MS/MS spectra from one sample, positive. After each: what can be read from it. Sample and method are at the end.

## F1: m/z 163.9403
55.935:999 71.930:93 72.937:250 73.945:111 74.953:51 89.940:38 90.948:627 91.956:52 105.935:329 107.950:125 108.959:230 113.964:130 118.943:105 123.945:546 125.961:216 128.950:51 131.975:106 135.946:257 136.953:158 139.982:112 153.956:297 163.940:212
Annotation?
Likely inorganic or metal-containing ion. (p = 0.80). Retention time: 12.3 min.

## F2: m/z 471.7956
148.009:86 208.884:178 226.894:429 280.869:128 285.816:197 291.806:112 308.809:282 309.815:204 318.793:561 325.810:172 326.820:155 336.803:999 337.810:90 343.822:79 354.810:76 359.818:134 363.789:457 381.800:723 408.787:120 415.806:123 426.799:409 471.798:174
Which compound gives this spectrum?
Likely inorganic or metal-containing ion. (p = 0.80). Retention time: 12.3 min.

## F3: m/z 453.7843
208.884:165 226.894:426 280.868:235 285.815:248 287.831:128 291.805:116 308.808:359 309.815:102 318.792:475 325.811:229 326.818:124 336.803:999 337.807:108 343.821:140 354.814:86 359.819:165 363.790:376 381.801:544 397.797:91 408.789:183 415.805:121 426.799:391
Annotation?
Likely inorganic or metal-containing ion. (p = 0.80). Retention time: 12.3 min.

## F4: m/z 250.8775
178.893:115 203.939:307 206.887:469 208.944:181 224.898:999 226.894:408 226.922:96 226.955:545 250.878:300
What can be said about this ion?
Likely inorganic or metal-containing ion. (p = 0.65). Retention time: 12.4 min.

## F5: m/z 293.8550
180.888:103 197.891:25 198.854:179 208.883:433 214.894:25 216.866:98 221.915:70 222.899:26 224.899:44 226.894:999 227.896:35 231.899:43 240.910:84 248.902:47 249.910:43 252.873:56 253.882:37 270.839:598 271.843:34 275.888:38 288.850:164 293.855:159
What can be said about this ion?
Likely inorganic or metal-containing ion. (p = 0.80). Retention time: 12.5 min.

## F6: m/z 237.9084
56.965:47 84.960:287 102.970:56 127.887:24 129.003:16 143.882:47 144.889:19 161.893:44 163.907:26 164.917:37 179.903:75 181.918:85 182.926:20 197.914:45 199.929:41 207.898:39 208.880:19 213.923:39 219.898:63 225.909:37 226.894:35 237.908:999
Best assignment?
Likely inorganic or metal-containing ion. (p = 0.80). Retention time: 12.5 min.

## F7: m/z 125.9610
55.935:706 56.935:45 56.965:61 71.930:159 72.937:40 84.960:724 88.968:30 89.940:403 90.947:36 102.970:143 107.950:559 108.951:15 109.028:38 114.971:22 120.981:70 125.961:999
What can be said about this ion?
Likely inorganic or metal-containing ion. (p = 0.80). Retention time: 12.5 min.

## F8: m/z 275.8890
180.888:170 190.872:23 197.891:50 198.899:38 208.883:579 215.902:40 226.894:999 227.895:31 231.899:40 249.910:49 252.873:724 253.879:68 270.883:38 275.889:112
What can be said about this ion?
Likely inorganic or metal-containing ion. (p = 0.80). Retention time: 12.5 min.

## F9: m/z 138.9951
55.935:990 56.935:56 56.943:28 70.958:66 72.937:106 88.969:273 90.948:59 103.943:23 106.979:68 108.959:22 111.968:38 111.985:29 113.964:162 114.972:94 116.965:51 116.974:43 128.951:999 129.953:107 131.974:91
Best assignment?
Likely inorganic or metal-containing ion. (p = 0.80). Retention time: 12.5 min.

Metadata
Source given for the study: Bacteria
MS platform: Q Exactive
Preparation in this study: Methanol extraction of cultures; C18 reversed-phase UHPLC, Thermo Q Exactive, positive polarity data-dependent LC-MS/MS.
Sample: strain: JB232
Data set: Cheese culture extracts 20190516
MassIVE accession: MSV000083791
